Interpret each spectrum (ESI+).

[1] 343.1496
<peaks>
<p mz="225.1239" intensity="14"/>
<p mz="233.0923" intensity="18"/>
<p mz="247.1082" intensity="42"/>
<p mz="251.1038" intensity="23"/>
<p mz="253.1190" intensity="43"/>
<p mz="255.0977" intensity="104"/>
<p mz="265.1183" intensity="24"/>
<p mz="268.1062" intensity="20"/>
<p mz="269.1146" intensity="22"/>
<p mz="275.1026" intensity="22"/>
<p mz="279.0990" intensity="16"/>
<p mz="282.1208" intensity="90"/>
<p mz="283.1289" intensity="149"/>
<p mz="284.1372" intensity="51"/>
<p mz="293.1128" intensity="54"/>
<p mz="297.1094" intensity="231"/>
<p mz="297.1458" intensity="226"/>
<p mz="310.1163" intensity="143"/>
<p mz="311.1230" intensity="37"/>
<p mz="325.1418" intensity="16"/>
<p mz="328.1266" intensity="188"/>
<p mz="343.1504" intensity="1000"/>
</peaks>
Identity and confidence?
Ion C15H23N2O7+, likely [M+H]+ of C15H22N2O7; structure open. Class: Carboxylic acids and derivatives. Eluted at 67 s.
Peak formulas, by exact mass: 225.1239 C11H17N2O3+; 233.0923 C12H13N2O3+; 247.1082 C13H15N2O3+; 253.1190 C12H17N2O4+; 255.0977 C11H15N2O5+; 265.1183 C13H17N2O4+; 275.1026 C14H15N2O4+; 282.1208 C13H18N2O5+•; 283.1289 C13H19N2O5+; 284.1372 C13H20N2O5+•; 293.1128 C14H17N2O5+; 310.1163 C14H18N2O6+•; 311.1230 C14H19N2O6+; 328.1266 C14H20N2O7+•; 343.1504 precursor

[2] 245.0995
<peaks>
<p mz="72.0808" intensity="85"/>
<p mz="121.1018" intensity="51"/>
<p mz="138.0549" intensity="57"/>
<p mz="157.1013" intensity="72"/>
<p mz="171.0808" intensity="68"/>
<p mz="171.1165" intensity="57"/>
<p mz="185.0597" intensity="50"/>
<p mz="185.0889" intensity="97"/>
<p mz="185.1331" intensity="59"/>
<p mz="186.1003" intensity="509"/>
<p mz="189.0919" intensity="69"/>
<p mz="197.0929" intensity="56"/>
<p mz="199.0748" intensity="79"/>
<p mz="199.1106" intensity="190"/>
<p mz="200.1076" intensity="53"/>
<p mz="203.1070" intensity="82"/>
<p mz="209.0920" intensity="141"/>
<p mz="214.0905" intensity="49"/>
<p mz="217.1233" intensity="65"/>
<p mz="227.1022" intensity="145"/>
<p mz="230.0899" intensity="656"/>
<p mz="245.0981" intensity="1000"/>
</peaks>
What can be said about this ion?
Low-mass fragments fit 171.1165 C13H15+, 157.1013 C12H13+, 138.0549 C7H8NO2+, 72.0808 C4H10N+. No confident formula. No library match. Eluted at 55 s.

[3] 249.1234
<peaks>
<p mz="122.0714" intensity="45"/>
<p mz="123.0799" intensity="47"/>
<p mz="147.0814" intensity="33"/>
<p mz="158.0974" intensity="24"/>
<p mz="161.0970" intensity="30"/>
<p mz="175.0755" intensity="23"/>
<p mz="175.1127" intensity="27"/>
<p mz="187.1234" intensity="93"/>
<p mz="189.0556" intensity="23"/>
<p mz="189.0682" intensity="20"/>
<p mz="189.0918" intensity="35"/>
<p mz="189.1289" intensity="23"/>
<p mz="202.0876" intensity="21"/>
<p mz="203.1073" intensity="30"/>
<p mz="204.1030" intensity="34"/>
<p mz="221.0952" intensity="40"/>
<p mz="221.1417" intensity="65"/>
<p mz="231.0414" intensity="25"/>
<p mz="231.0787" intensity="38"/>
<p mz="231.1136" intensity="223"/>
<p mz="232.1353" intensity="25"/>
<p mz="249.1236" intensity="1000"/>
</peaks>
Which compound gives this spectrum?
Tentative composition C13H17N2O3+. Eluted at 78 s.
Peak formulas, by exact mass: 123.0799 C8H11O+; 147.0814 C10H11O+; 161.0970 C11H13O+; 175.0755 C11H11O2+; 187.1234 C12H15N2+; 189.0918 C12H13O2+; 231.1136 C13H15N2O2+; 249.1236 precursor

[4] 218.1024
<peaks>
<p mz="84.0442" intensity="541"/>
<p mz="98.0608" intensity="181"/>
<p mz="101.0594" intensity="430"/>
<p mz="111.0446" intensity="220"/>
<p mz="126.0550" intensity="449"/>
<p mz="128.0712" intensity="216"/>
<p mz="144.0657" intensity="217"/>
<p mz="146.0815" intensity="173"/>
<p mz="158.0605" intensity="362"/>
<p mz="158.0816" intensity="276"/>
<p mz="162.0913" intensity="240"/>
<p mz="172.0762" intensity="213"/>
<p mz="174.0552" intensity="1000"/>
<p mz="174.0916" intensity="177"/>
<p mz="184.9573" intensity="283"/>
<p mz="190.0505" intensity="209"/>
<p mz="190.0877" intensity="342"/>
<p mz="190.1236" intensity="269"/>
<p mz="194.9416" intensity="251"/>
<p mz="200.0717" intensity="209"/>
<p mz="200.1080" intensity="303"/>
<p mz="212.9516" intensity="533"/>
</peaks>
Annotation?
Ion C9H16NO5+, likely [M+H]+ of C9H15NO5; structure open. Eluted at 74 s.

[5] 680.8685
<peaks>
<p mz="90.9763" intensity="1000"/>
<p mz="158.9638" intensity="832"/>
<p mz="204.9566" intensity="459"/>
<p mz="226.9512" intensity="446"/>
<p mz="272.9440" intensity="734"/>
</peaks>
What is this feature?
Likely inorganic or metal-containing ion. Eluted at 45 s.

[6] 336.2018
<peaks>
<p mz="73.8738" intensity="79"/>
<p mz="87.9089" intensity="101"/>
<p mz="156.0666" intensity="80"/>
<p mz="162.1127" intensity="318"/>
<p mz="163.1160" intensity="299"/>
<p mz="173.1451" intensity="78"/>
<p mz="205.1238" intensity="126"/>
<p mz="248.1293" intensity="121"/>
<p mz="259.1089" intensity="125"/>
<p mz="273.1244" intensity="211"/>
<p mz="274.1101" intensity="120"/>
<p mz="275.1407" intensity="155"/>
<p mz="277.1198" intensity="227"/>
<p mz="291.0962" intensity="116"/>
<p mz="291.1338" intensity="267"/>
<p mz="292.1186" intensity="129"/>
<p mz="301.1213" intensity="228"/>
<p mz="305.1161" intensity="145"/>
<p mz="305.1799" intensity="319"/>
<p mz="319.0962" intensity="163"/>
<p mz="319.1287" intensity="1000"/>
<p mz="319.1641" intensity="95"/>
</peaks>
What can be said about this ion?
Low-mass fragments fit 162.1127 C7H16NO3+. No confident formula. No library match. Eluted at 99 s.

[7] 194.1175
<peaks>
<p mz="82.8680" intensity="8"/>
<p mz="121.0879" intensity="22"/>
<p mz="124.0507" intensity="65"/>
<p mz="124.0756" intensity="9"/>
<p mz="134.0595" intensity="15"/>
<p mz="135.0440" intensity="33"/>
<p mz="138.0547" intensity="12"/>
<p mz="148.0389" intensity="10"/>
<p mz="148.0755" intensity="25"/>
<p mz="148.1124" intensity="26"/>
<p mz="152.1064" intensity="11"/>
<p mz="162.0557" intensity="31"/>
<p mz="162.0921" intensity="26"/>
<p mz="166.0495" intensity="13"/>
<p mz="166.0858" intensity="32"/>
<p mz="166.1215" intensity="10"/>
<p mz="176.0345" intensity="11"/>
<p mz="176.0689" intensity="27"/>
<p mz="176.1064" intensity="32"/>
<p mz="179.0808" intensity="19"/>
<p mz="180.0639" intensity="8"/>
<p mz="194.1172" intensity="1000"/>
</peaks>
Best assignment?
Ion C11H16NO2+, likely [M+H]+ of C11H15NO2; structure open. Eluted at 91 s.
Peak formulas, by exact mass: 121.0879 C8H11N+•; 124.0756 C7H10NO+; 134.0595 C8H8NO+; 135.0440 C8H7O2+; 138.0547 C7H8NO2+; 148.0755 C9H10NO+; 148.1124 C10H14N+; 152.1064 C9H14NO+; 162.0921 C10H12NO+; 166.0858 C9H12NO2+; 176.1064 C11H14NO+; 194.1172 precursor

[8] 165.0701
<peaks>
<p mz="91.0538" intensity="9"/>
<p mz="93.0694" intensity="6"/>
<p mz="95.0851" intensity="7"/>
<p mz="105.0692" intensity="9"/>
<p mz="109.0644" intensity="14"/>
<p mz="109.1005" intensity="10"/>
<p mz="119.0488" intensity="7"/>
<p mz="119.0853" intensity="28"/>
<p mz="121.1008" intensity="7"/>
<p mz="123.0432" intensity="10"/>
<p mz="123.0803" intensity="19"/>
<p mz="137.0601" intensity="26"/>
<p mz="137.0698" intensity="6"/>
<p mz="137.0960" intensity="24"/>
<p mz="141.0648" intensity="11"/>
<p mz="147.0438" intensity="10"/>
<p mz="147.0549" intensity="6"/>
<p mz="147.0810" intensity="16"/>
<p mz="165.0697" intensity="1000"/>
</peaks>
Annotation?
No confident formula. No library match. Eluted at 128 s.

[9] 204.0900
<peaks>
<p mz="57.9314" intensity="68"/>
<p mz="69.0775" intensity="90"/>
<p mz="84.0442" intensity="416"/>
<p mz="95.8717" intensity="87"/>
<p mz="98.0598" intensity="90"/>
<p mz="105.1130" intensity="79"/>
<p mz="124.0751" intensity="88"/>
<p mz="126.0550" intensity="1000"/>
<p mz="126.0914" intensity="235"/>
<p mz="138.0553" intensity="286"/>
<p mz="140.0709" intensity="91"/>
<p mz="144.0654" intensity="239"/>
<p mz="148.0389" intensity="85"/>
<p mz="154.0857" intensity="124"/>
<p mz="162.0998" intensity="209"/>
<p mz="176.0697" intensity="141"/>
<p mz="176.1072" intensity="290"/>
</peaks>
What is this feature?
Low-mass fragments fit 148.0389 C8H6NO2+, 138.0553 C7H8NO2+, 126.0914 C7H12NO+, 124.0751 C7H10NO+, 105.1130 C3H13N4+, 98.0598 C5H8NO+, 84.0442 C4H6NO+. No confident formula. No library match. Eluted at 60 s.

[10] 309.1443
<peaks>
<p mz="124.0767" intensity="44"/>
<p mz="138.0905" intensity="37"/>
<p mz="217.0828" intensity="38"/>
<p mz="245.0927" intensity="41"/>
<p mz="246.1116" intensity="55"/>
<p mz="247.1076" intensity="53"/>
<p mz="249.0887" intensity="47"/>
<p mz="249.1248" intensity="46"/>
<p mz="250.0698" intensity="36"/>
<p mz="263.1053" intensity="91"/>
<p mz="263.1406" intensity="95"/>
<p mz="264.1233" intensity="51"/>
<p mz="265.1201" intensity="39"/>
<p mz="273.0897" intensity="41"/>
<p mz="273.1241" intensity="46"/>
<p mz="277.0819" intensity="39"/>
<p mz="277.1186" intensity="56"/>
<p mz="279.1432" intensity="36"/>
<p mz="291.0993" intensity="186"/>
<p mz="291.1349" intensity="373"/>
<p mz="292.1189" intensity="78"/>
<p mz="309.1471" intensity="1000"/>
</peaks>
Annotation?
Precursor loses CH4O to 277.1186, 2 H2O to 273.1241, CH3NO to 264.1233. No confident formula. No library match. Eluted at 89 s.

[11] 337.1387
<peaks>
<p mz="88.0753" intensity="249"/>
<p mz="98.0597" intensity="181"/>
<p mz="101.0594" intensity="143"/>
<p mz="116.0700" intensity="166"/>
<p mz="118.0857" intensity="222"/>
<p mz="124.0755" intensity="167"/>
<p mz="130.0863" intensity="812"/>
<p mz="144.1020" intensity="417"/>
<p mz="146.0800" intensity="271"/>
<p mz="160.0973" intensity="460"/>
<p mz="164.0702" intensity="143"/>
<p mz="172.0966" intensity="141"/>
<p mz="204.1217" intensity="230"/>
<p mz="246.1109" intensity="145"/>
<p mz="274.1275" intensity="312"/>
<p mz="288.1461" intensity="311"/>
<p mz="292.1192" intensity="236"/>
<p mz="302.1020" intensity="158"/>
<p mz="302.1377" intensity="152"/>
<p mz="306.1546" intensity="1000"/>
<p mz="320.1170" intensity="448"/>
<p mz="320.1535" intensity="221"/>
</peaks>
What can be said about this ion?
Tentative composition C16H21N2O6+. A better scan would help confirm this. Eluted at 70 s.
Peak formulas, by exact mass: 88.0753 C4H10NO+; 98.0597 C5H8NO+; 101.0594 C5H9O2+; 116.0700 C5H10NO2+; 118.0857 C5H12NO2+; 124.0755 C7H10NO+; 130.0863 C6H12NO2+; 144.1020 C7H14NO2+; 160.0973 C7H14NO3+; 164.0702 C9H10NO2+; 172.0966 C8H14NO3+; 302.1020 C16H16NO5+

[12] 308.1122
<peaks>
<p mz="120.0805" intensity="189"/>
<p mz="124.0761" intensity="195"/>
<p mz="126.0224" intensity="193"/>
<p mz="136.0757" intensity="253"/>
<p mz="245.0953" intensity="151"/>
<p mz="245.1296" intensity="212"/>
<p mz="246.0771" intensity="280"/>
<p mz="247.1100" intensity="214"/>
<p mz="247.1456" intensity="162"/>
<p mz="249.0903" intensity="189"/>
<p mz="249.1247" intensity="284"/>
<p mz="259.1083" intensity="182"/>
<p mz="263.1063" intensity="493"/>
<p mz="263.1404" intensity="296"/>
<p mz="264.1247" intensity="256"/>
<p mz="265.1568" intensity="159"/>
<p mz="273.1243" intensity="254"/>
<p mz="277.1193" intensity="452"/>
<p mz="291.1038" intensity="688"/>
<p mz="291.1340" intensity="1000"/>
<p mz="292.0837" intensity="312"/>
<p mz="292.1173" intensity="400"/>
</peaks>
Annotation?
Likely metal adduct ion. Eluted at 139 s.

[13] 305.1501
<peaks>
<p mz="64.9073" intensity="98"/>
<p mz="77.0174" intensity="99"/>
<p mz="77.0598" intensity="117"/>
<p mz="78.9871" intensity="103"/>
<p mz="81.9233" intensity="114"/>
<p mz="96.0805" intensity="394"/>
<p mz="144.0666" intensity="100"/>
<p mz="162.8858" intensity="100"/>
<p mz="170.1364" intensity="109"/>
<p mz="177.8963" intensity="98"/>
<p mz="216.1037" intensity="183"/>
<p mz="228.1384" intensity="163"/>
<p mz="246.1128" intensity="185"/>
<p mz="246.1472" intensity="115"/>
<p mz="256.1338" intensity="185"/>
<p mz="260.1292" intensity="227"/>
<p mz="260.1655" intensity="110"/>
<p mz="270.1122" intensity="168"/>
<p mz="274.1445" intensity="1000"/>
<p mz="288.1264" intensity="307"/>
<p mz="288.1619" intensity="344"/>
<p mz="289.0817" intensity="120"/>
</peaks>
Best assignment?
Precursor loses H2O + NH3 to 270.1122, CH3NO to 260.1292. Low-mass fragments fit 96.0805 C6H10N+, 77.0598 C3H9O2+. No confident formula. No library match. Eluted at 120 s.

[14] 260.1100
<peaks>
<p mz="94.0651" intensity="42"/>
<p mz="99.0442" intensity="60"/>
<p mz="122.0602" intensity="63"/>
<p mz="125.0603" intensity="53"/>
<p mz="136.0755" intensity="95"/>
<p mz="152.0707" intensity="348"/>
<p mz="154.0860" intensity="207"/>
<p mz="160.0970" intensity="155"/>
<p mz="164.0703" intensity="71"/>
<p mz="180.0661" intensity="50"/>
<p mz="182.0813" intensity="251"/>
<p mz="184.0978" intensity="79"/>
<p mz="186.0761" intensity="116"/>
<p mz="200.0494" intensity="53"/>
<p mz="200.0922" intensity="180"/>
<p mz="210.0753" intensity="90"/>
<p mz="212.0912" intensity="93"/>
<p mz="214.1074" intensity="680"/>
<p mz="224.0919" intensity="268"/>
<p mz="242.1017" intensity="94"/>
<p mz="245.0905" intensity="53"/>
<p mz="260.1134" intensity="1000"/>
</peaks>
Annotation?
Tentative composition C11H18NO6+. Eluted at 79 s.
Peak formulas, by exact mass: 94.0651 C6H8N+; 99.0442 C5H7O2+; 122.0602 C7H8NO+; 125.0603 C7H9O2+; 136.0755 C8H10NO+; 152.0707 C8H10NO2+; 154.0860 C8H12NO2+; 160.0970 C7H14NO3+; 164.0703 C9H10NO2+; 180.0661 C9H10NO3+; 182.0813 C9H12NO3+; 186.0761 C8H12NO4+; 200.0922 C9H14NO4+; 210.0753 C10H12NO4+; 212.0912 C10H14NO4+; 214.1074 C10H16NO4+; 224.0919 C11H14NO4+; 242.1017 C11H16NO5+; 260.1134 precursor

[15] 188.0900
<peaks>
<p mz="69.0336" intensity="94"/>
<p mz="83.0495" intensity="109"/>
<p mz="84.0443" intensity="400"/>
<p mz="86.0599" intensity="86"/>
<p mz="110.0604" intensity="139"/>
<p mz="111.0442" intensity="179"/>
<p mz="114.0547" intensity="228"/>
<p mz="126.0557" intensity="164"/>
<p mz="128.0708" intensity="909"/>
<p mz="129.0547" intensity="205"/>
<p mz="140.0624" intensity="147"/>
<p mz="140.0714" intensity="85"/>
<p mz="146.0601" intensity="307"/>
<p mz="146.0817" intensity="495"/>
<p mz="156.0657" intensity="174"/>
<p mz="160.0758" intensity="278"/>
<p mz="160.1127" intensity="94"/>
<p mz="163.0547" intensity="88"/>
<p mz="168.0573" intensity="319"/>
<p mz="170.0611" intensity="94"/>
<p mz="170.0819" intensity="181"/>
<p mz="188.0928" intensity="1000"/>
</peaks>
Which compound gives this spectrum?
Ion C8H14NO4+, likely [M+H]+ of C8H13NO4; structure open. Eluted at 85 s.
Peak formulas, by exact mass: 69.0336 C4H5O+; 83.0495 C5H7O+; 84.0443 C4H6NO+; 86.0599 C4H8NO+; 110.0604 C6H8NO+; 111.0442 C6H7O2+; 114.0547 C5H8NO2+; 126.0557 C6H8NO2+; 128.0708 C6H10NO2+; 129.0547 C6H9O3+; 140.0714 C7H10NO2+; 146.0817 C6H12NO3+; 156.0657 C7H10NO3+; 170.0819 C8H12NO3+; 188.0928 precursor

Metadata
Source given for the study: environmental samples
Acquired on: Q Exactive
Preparation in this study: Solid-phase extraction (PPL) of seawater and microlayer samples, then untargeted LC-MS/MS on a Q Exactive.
Material: total organic matter
Extract: solid-phase extraction (PPL)
Setting: seaspray mesocosm
Dataset: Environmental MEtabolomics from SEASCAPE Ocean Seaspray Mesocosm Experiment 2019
